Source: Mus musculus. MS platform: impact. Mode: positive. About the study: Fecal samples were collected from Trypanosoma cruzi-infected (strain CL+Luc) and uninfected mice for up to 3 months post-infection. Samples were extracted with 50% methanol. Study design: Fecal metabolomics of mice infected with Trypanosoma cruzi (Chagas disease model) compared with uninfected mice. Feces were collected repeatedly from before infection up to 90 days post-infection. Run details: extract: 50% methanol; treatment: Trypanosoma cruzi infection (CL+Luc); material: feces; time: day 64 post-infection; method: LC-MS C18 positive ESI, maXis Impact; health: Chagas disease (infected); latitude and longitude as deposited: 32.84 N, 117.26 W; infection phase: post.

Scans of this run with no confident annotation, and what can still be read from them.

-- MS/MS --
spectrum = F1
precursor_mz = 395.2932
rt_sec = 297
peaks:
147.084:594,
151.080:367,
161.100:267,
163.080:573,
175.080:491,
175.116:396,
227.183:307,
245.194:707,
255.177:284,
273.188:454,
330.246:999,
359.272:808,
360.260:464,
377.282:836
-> The ion is C22H39N2O4+. This scan alone may not settle the call. Much of the strong signal is not assigned to this ion.

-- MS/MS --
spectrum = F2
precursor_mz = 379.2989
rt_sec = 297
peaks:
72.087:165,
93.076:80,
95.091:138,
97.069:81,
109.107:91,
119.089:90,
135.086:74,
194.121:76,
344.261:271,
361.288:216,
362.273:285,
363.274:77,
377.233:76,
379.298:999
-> Tentative composition C22H39N2O3+. This scan alone may not settle the call.

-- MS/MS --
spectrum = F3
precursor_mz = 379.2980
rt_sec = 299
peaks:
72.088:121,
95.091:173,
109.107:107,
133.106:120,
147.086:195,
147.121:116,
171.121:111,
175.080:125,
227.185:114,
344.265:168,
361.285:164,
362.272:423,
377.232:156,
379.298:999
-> Tentative composition C22H39N2O3+.

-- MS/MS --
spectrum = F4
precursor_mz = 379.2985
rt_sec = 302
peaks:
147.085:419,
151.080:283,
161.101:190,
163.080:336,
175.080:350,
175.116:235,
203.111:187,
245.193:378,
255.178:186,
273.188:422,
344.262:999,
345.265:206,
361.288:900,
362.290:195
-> Tentative composition C22H39N2O3+. This scan alone may not settle the call. Much of the strong signal is not assigned to this ion.

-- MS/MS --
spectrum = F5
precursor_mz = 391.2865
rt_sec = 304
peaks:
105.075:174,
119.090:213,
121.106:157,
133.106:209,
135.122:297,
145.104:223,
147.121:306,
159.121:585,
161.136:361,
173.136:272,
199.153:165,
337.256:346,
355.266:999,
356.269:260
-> The ion is C24H39O4+. This scan alone may not settle the call. Much of the strong signal is not assigned to this ion.

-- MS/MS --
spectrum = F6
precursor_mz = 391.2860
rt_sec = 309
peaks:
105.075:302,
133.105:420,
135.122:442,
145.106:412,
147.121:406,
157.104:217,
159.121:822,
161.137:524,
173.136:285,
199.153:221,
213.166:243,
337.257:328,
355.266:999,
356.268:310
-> The ion is C24H39O4+. This scan alone may not settle the call. Much of the strong signal is not assigned to this ion.

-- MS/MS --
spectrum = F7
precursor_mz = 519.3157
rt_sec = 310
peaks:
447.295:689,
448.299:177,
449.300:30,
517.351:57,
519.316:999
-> C24H48NaO10+; most likely C24H48O10 as [M+Na]+. No structure assigned. Likely class: Carboxylic acids and derivatives.
Chance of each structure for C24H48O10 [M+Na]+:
CC(O)COC(C)COC(C)COC(C)COC(C)COC(C)COC(C)COCCC(=O)O 0.22
CC(O)COC(C)COC(C)COC(C)COC(C)COC(C)COC(C)COC(C)C(=O)O (in silico) 0.04
CCCCCCCOCCOCCOCCOCCOCCOCCOCCOCCC(=O)O 0.03
CC(CO)OCC(C)OCC(C)OCC(C)OCC(C)OCC(C)OCC(C)OCCC(=O)O (in silico) 0.03
not listed 0.68

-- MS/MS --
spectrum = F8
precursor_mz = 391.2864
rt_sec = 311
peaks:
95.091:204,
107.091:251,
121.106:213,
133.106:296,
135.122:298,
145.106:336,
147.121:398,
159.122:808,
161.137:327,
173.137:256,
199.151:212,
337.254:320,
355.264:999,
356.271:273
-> The ion is C24H39O4+. This scan alone may not settle the call. Much of the strong signal is not assigned to this ion.
